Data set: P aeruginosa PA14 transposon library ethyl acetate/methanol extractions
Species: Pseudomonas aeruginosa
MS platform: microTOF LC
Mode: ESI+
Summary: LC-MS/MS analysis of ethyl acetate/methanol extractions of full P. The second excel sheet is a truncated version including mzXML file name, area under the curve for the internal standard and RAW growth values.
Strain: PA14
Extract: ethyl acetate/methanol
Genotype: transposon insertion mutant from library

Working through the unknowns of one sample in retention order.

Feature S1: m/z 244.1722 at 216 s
120.045 52 C7H6NO+
130.066 37 C9H8N+
131.062 18
132.073 16
145.057 15
158.061 30 C10H8NO+ (C6H14 lost)
159.069 460
160.073 102
161.069 15
167.070 16
168.103 15
172.075 215 C11H10NO+ (C5H12 lost)
173.083 25
175.057 21
184.079 66
186.091 52 C12H12NO+ (C4H10 lost)
200.108 14
201.139 16
242.152 79
244.170 999 C16H22NO+ (precursor)
What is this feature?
Best ion formula, uncertain: C16H22NO+. A better scan would help confirm this.
Ranked candidates for C16H21NO [M+H]+: HHQ, CCCCCCCc1cc(=O)c2ccccc2[nH]1 0.06; 2-(5-methylhexyl)-1H-quinolin-4-one, CC(C)CCCCc1cc(=O)c2ccccc2[nH]1 0.04; other 0.90

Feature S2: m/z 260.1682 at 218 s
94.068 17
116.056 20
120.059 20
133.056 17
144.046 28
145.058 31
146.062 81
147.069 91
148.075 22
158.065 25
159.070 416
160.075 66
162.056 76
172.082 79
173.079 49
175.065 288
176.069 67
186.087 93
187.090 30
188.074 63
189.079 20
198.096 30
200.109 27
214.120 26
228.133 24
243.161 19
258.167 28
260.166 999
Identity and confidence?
Probably not a sample metabolite as such: calcium adduct ion, CaC15H26N+.

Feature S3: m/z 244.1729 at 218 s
116.049 21 C8H6N+
130.068 50
158.062 45
159.069 503
159.153 20
160.074 73
162.061 23
172.075 235 C11H10NO+ (C5H12 lost)
174.973 17
175.074 15
184.077 22
185.087 49
186.097 22
200.100 25
242.153 58
244.171 999 C16H22NO+ (precursor)
What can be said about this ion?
Best ion formula, uncertain: C16H22NO+. A better scan would help confirm this.

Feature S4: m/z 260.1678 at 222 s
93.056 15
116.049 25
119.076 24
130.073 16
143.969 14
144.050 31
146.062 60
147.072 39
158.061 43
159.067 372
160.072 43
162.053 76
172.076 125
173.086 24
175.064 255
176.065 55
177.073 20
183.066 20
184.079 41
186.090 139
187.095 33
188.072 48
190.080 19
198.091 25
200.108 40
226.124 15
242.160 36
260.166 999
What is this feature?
Probably not a sample metabolite as such: calcium adduct ion, CaC15H26N+.

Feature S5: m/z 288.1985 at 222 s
144.038 76
146.065 62
149.069 65
158.066 121
159.066 575
160.075 286 C10H10NO+
172.076 154 C11H10NO+
173.080 152
175.057 107
178.140 76
182.092 81
183.066 107
184.074 225
185.081 104
186.091 129 C12H12NO+
188.074 59
193.145 73
196.080 73
198.089 188
199.108 56
202.097 98
242.167 73
251.147 67
268.165 62
270.182 999 C18H24NO+ (H2O lost)
271.189 250
286.187 255
288.194 410 C18H26NO2+ (precursor)
What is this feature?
Best ion formula, uncertain: C18H26NO2+. A better scan would help confirm this.

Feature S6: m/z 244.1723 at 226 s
130.068 50
146.058 38
159.070 660
160.074 84
172.077 316 C11H10NO+ from *CCc1cc(=O)c2ccccc2[nH]1
173.082 38
184.078 44
185.082 44
187.096 31
242.157 65
244.171 999 C16H22NO+ (precursor)
What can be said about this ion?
[M+H]+ of C16H21NO, probably HHQ, CCCCCCCc1cc(=O)c2ccccc2[nH]1. A better scan would help confirm this.
Ranked candidates for C16H21NO [M+H]+: HHQ, CCCCCCCc1cc(=O)c2ccccc2[nH]1 0.88; other 0.12

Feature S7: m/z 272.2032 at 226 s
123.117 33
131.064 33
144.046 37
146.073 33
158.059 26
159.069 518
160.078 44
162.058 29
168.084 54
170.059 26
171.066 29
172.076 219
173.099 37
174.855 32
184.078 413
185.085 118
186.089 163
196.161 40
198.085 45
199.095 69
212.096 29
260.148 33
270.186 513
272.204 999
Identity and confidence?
Best ion formula, uncertain: C18H26NO+. A better scan would help confirm this.

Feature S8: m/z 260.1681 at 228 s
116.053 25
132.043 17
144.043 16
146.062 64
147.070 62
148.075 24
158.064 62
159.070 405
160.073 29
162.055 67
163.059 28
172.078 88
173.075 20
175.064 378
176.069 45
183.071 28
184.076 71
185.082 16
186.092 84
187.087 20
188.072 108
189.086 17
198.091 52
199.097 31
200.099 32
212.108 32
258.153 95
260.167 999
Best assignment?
Probably not a sample metabolite as such: calcium adduct ion, CaC15H26N+.

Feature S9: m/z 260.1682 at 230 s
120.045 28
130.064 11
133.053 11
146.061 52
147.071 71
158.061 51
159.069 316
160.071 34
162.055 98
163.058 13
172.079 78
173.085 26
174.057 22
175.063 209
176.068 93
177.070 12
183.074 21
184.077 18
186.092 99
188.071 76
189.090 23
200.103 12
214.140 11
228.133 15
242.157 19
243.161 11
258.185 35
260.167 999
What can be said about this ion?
Probably not a sample metabolite as such: calcium adduct ion, CaC15H26N+.

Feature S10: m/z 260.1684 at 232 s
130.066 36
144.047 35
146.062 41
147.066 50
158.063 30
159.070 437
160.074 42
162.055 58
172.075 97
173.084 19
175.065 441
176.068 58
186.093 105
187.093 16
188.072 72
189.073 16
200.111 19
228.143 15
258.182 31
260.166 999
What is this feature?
Probably not a sample metabolite as such: calcium adduct ion, CaC15H26N+.

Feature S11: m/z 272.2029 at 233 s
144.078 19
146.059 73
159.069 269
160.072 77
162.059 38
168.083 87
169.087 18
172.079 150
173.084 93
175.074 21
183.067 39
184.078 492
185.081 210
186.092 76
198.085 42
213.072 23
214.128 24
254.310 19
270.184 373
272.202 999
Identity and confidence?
Best ion formula, uncertain: C18H26NO+. A better scan would help confirm this.

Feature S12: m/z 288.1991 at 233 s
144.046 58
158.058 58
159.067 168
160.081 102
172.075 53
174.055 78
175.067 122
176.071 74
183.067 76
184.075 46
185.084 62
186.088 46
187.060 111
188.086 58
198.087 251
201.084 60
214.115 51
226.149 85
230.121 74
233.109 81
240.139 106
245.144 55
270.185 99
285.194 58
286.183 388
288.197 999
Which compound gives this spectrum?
Best ion formula, uncertain: C18H26NO2+.

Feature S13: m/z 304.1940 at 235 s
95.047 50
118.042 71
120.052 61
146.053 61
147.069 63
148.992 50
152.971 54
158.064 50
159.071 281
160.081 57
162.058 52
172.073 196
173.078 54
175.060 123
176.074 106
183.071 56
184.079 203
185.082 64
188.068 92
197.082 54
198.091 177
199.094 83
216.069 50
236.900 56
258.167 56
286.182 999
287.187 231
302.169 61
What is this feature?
Best ion formula, uncertain: C18H26NO3+. A better scan would help confirm this.

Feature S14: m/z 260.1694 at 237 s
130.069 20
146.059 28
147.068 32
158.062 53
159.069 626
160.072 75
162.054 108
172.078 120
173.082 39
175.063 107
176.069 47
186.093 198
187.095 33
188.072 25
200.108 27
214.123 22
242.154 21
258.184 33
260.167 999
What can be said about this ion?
Probably not a sample metabolite as such: calcium adduct ion, CaC15H26N+.

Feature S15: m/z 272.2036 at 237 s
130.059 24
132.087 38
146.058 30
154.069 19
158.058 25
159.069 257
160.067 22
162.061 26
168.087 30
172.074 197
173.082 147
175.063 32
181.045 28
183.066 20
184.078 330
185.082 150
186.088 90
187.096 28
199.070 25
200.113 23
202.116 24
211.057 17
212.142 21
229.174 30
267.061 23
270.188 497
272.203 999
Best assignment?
Best ion formula, uncertain: C18H26NO+. A better scan would help confirm this.

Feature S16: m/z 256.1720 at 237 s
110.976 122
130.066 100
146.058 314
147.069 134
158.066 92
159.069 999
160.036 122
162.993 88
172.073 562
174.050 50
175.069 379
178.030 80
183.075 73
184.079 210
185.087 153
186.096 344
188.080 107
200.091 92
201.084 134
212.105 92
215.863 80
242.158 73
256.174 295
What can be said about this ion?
Best ion formula, uncertain: C17H22NO+. A better scan would help confirm this. Some main peaks are unassigned, so the spectrum may be mixed.

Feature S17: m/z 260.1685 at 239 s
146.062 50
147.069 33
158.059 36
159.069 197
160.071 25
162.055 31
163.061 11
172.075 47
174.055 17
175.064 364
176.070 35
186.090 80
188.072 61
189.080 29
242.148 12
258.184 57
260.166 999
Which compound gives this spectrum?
Probably not a sample metabolite as such: calcium adduct ion, CaC15H26N+.

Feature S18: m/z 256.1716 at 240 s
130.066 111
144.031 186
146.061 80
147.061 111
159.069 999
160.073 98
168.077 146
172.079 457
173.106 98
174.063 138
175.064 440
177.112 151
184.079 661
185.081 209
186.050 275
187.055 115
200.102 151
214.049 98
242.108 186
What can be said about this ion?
Best ion formula, uncertain: C17H22NO+. A better scan would help confirm this. Some main peaks are unassigned, so the spectrum may be mixed.

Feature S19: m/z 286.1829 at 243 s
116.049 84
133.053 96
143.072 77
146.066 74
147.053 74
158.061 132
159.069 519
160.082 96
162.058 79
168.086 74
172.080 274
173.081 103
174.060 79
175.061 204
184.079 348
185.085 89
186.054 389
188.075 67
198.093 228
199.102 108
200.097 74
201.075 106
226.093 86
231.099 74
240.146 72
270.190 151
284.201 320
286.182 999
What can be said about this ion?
C18H24NO2+; most likely C18H23NO2 as [M+H]+. No structure assigned.
